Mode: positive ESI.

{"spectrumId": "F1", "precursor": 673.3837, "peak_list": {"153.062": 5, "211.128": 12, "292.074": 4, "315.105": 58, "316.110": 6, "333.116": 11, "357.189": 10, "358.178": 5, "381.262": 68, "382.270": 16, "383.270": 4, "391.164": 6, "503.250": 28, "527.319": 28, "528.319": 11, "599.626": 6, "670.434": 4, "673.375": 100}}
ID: [M+Na]+ of C32H58O13; a weak lead is Rha-Rha-C10-C10, CCCCCCCC(CC(=O)O)OC(=O)CC(CCCCCCC)OC1OC(C)C(O)C(O)C1OC1OC(C)C(O)C(O)C1O or something close to it. Confidence 0.64. Elutes at 4.9 min.
Chance of each structure for C32H58O13 [M+Na]+: Rha-Rha-C10-C10, CCCCCCCC(CC(=O)O)OC(=O)CC(CCCCCCC)OC1OC(C)C(O)C(O)C1OC1OC(C)C(O)C(O)C1O, p=0.64 | CCCCCCCC(CC(=O)O)OC(=O)CC(CCCCCCC)OC1OC(C)C(O)C(OC2OC(C)C(O)C(O)C2O)C1O, p=0.06 | CCCCCCCC(CC(=O)O)OC(=O)CC(CCCCCCC)OC1(OC2OC(C)C(O)C(O)C2O)COC(C)C(O)C1O, p=0.05 | CCCCCC(C)C(CC(=O)O)OC(=O)CC(OC1OC(C)C(O)C(O)C1OC1OC(C)C(O)C(O)C1O)C(C)CCCCC, p=0.04 | other, p=0.21
Peak formulas, by exact mass: 211.128 C10H20NaO3+ | 527.319 C26H48NaO9+ | 673.375 C32H58NaO13+ precursor

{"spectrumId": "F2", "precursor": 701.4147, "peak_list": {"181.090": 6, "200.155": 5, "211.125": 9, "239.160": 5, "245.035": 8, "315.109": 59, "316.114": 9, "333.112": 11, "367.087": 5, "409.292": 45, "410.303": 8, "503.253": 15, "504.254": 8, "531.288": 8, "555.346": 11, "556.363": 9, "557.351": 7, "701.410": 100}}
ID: [M+Na]+ of C34H62O13; a weak lead is CCCCCCCCCC(CC(=O)O)OC(=O)CC(CCCCCCC)OC1OC(C)C(O)C(O)C1OC1OC(C)C(O)C(O)C1O or something close to it. Likely class: Fatty Acyls. Confidence 0.52. Elutes at 5.3 min.
Chance of each structure for C34H62O13 [M+Na]+: CCCCCCCCCC(CC(=O)O)OC(=O)CC(CCCCCCC)OC1OC(C)C(O)C(O)C1OC1OC(C)C(O)C(O)C1O, p=0.38 | other, p=0.62
Peak formulas, by exact mass: 239.160 C12H24NaO3+ | 315.109 C14H19O8+ | 503.253 C24H39O11+ | 555.346 C28H52NaO9+ | 701.410 C34H62NaO13+ precursor

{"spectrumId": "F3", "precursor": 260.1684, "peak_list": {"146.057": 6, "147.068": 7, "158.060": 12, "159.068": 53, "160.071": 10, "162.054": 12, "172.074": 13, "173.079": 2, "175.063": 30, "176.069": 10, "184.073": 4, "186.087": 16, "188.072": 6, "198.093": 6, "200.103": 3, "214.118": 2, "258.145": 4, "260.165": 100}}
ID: Probably not a sample metabolite as such: calcium adduct ion, CaC15H26N+. Confidence 0.70. Elutes at 3.6 min.

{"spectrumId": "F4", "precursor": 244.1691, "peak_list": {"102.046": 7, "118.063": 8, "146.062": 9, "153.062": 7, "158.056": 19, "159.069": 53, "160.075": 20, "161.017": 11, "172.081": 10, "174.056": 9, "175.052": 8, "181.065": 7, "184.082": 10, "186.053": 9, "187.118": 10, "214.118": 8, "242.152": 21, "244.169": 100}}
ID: Composition C16H22NO+; not identified further. Elutes at 3.6 min.

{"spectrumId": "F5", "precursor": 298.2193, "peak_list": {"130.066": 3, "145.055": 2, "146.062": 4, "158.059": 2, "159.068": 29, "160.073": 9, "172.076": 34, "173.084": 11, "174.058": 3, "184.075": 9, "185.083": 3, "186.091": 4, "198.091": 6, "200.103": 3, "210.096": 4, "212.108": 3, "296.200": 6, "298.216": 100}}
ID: Best ion formula, uncertain: C20H28NO+. A better scan would help confirm this. Confidence 0.67. Elutes at 4.6 min.
Peak formulas, by exact mass: 130.066 C9H8N+ | 146.062 C9H8NO+ | 158.059 C10H8NO+ | 172.076 C11H10NO+ | 184.075 C12H10NO+ | 186.091 C12H12NO+ | 198.091 C13H12NO+ | 212.108 C14H14NO+ | 298.216 C20H28NO+ precursor

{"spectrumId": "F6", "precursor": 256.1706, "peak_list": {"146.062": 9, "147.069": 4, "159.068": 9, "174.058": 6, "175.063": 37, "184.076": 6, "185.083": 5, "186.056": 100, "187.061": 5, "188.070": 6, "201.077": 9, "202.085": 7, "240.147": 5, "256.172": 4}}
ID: Best ion formula, uncertain: C17H22NO+. A better scan would help confirm this. Some main peaks are unassigned, so the spectrum may be mixed. Elutes at 4.3 min.

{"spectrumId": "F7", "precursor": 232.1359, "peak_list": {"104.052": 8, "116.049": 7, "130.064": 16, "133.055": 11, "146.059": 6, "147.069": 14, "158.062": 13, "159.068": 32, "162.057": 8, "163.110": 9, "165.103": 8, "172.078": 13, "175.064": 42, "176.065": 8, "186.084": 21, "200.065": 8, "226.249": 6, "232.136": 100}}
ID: C14H18NO2+; most likely C14H17NO2 as [M+H]+. No structure assigned. A better scan would help confirm this. Confidence 0.92. Elutes at 3.5 min.
Chance of each structure for C14H17NO2 [M+H]+: 1-hydroxy-2-pentylquinolin-4-one, CCCCCc1cc(=O)c2ccccc2n1O, p=0.45 | other, p=0.55
Peak formulas, by exact mass: 116.049 C8H6N+ | 130.064 C9H8N+ | 146.059 C9H8NO+ | 162.057 C9H8NO2+ | 163.110 C11H15O+ | 232.136 C14H18NO2+ precursor

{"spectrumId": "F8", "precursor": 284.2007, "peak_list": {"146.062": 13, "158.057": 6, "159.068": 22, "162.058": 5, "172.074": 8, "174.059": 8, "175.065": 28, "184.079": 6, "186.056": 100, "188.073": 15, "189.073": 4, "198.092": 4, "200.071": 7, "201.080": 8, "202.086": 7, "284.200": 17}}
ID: Probably not a sample metabolite as such: calcium adduct ion, CaC13H30N3O+. Confidence 0.91. Elutes at 4.7 min.

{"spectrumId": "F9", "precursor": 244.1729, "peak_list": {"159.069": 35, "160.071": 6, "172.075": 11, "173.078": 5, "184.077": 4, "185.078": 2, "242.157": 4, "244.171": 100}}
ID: Likely HHQ, CCCCCCCc1cc(=O)c2ccccc2[nH]1 (C16H21NO, [M+H]+). A better scan would help confirm this. Confidence 0.88. Elutes at 4.0 min.
Chance of each structure for C16H21NO [M+H]+: HHQ, CCCCCCCc1cc(=O)c2ccccc2[nH]1, p=0.88 | other, p=0.12
Peak formulas, by exact mass: 172.075 C11H10NO+ | 244.171 C16H22NO+ precursor

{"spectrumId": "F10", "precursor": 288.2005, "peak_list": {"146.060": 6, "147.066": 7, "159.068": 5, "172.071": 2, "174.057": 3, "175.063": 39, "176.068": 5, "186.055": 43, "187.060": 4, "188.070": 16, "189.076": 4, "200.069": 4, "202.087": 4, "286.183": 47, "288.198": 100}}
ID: Probably not a sample metabolite as such: calcium adduct ion, CaC17H30N+. Confidence 0.56. Elutes at 4.9 min.

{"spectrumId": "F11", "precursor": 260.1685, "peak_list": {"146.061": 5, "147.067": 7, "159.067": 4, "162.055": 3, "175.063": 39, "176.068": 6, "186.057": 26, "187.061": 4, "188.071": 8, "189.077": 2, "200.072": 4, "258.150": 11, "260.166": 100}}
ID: C16H22NO2+; most likely C16H21NO2 as [M+H]+. No structure assigned. Confidence 0.73. Elutes at 4.3 min.
Chance of each structure for C16H21NO2 [M+H]+: 2-heptyl-3-hydroxy-4(1H)-Quinolone, CCCCCCCc1nc2ccccc2c(O)c1O, p=0.24 | other, p=0.76
Peak formulas, by exact mass: 146.061 C9H8NO+ | 162.055 C9H8NO2+ | 188.071 C11H10NO2+ | 260.166 C16H22NO2+ precursor

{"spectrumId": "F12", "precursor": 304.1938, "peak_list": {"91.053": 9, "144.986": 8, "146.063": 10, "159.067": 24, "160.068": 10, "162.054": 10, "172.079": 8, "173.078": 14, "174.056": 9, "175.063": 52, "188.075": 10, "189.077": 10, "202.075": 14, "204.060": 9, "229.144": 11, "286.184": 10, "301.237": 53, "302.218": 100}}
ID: Best ion formula, uncertain: C18H26NO3+. A better scan would help confirm this. Some main peaks are unassigned, so the spectrum may be mixed. Elutes at 5.0 min.

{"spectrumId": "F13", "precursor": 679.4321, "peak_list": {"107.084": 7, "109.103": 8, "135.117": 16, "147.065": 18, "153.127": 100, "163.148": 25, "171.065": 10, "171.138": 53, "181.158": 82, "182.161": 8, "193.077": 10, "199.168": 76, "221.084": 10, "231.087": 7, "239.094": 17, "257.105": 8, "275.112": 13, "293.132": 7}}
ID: [M+H]+ of C34H62O13; a weak lead is CCCCCCCCCC(CC(=O)OC(CCCCCCC)CC(=O)O)OC1OC(C)C(O)C(O)C1OC1OC(C)C(O)C(O)C1O or something close to it. Confidence 0.51. Elutes at 5.4 min.
Chance of each structure for C34H62O13 [M+H]+: CCCCCCCCCC(CC(=O)OC(CCCCCCC)CC(=O)O)OC1OC(C)C(O)C(O)C1OC1OC(C)C(O)C(O)C1O, p=0.17 | CCCCCCCCCC(CC(=O)O)OC(=O)CC(CCCCCCC)OC1OC(C)C(O)C(O)C1OC1OC(C)C(O)C(O)C1O, p=0.14 | other, p=0.69
Peak formulas, by exact mass: 107.084 C8H11+ | 135.117 C10H15+ | 147.065 C6H11O4+ | 153.127 C10H17O+ | 163.148 C12H19+ | 171.065 C8H11O4+ | 171.138 C10H19O2+ | 181.158 C12H21O+ | 199.168 C12H23O2+ | 231.087 C10H15O6+ | 257.105 C12H17O6+ | 275.112 C12H19O7+ | 293.132 C23H17+

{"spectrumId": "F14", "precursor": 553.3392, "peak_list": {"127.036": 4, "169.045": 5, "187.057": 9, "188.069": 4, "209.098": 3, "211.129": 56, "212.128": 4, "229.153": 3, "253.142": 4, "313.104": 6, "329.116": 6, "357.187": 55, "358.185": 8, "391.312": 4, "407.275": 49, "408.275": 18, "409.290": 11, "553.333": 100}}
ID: C28H50NaO9+; most likely C28H50O9 as [M+Na]+. No structure assigned. A better scan would help confirm this. Confidence 0.88. Elutes at 5.5 min.
Chance of each structure for C28H50O9 [M+Na]+: CCCCCCC=CCC(CC(=O)OC(CCCCCCC)CC(=O)O)OC1OC(C)C(O)C(O)C1O, p=0.16 | CCCCCCCC=CC(CC(=O)O)OC(=O)CC(CCCCCCC)OC1OC(C)C(O)C(O)C1O (in silico), p=0.05 | other, p=0.79
Peak formulas, by exact mass: 127.036 C4H8NaO3+ | 169.045 C6H10NaO4+ | 187.057 C6H12NaO5+ | 209.098 C15H13O+ | 211.129 C10H20NaO3+ | 407.275 C22H40NaO5+ | 553.333 C28H50NaO9+ precursor

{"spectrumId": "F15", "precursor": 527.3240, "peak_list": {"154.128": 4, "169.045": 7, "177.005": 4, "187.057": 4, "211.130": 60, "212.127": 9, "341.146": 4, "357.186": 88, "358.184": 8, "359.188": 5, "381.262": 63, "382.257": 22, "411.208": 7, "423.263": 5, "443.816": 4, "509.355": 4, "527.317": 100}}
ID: [M+Na]+ of C26H48O9; probably Rha-C10-C10, CCCCCCCC(CC(=O)O)OC(=O)CC(CCCCCCC)OC1OC(C)C(O)C(O)C1O or a near isomer. Likely class: Fatty Acyls. Confidence 0.74. Elutes at 5.3 min.
Chance of each structure for C26H48O9 [M+Na]+: Rha-C10-C10, CCCCCCCC(CC(=O)O)OC(=O)CC(CCCCCCC)OC1OC(C)C(O)C(O)C1O, p=0.74 | other, p=0.26
Peak formulas, by exact mass: 169.045 C6H10NaO4+ | 177.005 C5H5O7+ | 187.057 C6H12NaO5+ | 357.186 C16H30NaO7+ | 381.262 C20H38NaO5+ | 423.263 C20H39O9+ | 527.317 C26H48NaO9+ precursor

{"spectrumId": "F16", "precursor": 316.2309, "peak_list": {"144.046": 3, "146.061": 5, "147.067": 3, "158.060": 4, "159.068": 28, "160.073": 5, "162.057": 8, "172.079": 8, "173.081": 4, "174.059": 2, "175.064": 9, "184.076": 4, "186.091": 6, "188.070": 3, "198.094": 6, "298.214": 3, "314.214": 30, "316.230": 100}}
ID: C20H30NO2+; most likely C20H29NO2 as [M+H]+. No structure assigned. Elutes at 5.2 min.

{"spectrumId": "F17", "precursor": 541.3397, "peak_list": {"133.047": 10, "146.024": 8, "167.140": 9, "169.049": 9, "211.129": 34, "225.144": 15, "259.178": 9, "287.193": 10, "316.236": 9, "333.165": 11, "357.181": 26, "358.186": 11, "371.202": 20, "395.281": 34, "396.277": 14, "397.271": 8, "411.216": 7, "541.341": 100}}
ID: C27H50NaO9+; most likely C27H50O9 as [M+Na]+. No structure assigned. A better scan would help confirm this. Confidence 0.86. Elutes at 5.5 min.
Chance of each structure for C27H50O9 [M+Na]+: CCCCCCCCC(CC(=O)OC(CCCCCCC)CC(=O)O)OC1OC(C)C(O)C(O)C1O, p=0.05 | CCCCCCCCC(CC(=O)O)OC(=O)CC(CCCCCCC)OC1OC(C)C(O)C(O)C1O (in silico), p=0.05 | other, p=0.90
Peak formulas, by exact mass: 167.140 C9H20NaO+ | 211.129 C10H20NaO3+ | 225.144 C11H22NaO3+ | 371.202 C17H32NaO7+

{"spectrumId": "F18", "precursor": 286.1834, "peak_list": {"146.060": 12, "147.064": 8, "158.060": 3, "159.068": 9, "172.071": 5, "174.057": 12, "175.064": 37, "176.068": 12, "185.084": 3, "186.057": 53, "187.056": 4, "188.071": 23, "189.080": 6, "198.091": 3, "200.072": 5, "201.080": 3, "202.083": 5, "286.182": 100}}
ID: Probably not a sample metabolite as such: calcium adduct ion, CaC17H28N+. Confidence 0.81. Elutes at 5.1 min.

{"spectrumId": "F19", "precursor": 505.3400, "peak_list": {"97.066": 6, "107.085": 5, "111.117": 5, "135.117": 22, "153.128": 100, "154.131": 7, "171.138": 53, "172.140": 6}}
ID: [M+H]+ of C26H48O9; probably Rha-C10-C10, CCCCCCCC(CC(=O)O)OC(=O)CC(CCCCCCC)OC1OC(C)C(O)C(O)C1O or a near isomer. Confidence 0.80. Elutes at 5.2 min.
Chance of each structure for C26H48O9 [M+H]+: Rha-C10-C10, CCCCCCCC(CC(=O)O)OC(=O)CC(CCCCCCC)OC1OC(C)C(O)C(O)C1O, p=0.80 | other, p=0.20
Peak formulas, by exact mass: 97.066 C6H9O+ | 107.085 C8H11+ | 111.117 C8H15+ | 135.117 C10H15+ | 153.128 C10H17O+ | 171.138 C10H19O2+

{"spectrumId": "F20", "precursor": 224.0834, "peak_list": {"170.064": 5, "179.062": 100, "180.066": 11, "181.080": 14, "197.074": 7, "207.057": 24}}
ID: C13H10N3O+; most likely C13H9N3O as [M+H]+. No structure assigned. Confidence 0.90. Elutes at 3.1 min.
Chance of each structure for C13H9N3O [M+H]+: phenazine-1-carboxamide, NC(=O)c1cccc2nc3ccccc3nc12, p=0.44 | other, p=0.56
Peak formulas, by exact mass: 179.062 C12H7N2+ | 207.057 C13H7N2O+

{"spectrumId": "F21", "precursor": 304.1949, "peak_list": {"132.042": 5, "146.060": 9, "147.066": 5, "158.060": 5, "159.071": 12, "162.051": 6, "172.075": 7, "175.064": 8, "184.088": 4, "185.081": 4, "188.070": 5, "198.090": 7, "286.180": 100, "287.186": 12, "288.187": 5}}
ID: Best ion formula, uncertain: C18H26NO3+. A better scan would help confirm this. Confidence 0.73. Elutes at 4.0 min.
Peak formulas, by exact mass: 146.060 C9H8NO+ | 158.060 C10H8NO+ | 172.075 C11H10NO+ | 188.070 C11H10NO2+ | 286.180 C18H24NO2+

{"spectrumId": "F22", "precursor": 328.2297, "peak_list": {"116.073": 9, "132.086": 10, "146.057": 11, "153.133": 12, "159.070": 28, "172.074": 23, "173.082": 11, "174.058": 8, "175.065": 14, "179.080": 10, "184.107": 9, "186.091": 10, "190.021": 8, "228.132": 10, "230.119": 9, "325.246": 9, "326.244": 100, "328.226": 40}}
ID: Best ion formula, uncertain: C21H30NO2+. A better scan would help confirm this. Some main peaks are unassigned, so the spectrum may be mixed. Elutes at 5.1 min.

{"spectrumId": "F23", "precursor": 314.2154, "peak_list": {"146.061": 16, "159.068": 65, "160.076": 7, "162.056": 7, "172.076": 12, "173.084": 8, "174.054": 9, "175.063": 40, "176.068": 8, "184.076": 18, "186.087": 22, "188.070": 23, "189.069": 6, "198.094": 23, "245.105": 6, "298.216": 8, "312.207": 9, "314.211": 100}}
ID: C20H28NO2+; most likely C20H27NO2 as [M+H]+. No structure assigned. Confidence 0.72. Elutes at 5.2 min.
Peak formulas, by exact mass: 146.061 C9H8NO+ | 160.076 C10H10NO+ | 162.056 C9H8NO2+ | 172.076 C11H10NO+ | 174.054 C10H8NO2+ | 184.076 C12H10NO+ | 188.070 C11H10NO2+

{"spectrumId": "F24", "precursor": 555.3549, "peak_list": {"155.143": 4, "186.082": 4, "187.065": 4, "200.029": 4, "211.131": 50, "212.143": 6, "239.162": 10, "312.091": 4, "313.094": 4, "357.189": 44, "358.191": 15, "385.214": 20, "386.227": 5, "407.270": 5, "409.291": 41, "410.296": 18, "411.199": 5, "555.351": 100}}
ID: [M+Na]+ of C28H52O9; a weak lead is CCCCCCCCCC(CC(=O)O)OC(=O)CC(CCCCCCC)OC1OC(C)C(O)C(O)C1O or something close to it. Likely class: Fatty Acyls. Confidence 0.51. Elutes at 5.7 min.
Chance of each structure for C28H52O9 [M+Na]+: CCCCCCCCCC(CC(=O)O)OC(=O)CC(CCCCCCC)OC1OC(C)C(O)C(O)C1O, p=0.41 | CCCCCCCCCC(CC(=O)OC(CCCCCCC)CC(=O)O)OC1OC(C)C(O)C(O)C1O, p=0.14 | other, p=0.45
Peak formulas, by exact mass: 155.143 C10H19O+ | 409.291 C22H42NaO5+ | 411.199 C19H32NaO8+ | 555.351 C28H52NaO9+ precursor

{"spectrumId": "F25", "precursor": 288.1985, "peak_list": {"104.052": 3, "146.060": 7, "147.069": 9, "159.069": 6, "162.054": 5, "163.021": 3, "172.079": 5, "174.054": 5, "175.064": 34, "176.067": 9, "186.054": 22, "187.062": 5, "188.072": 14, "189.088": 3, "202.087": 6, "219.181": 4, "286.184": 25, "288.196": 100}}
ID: Probably not a sample metabolite as such: magnesium adduct ion, MgC14H29N2ONa+. Confidence 0.58. Elutes at 5.6 min.

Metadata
Source: Pseudomonas aeruginosa
Mass spectrometer: microTOF LC
Preparation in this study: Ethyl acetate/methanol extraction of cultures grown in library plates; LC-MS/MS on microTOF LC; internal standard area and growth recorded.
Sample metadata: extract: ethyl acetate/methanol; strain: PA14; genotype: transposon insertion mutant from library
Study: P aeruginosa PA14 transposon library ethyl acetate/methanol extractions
